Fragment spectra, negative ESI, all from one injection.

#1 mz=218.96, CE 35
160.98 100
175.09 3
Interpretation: Best ion formula, uncertain: C8H5Cl2O3-. RT = 218 s

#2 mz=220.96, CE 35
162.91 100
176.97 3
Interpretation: Best ion formula, uncertain: C8H5Cl2O3-. The selected precursor is its M+2 isotope peak. RT = 216 s

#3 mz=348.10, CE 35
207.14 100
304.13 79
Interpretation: Best ion formula, uncertain: C16H18N3O4S-. This scan alone may not settle the call. RT = 217 s

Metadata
Listed for the study as a whole: Jatropha curcas, blank sample
MS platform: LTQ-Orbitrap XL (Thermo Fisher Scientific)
Sample: isolate: KDRI2022_SE15_JC0002; organism: Jatropha curcas; dev stage: stage 2; tissue: fruit
Title: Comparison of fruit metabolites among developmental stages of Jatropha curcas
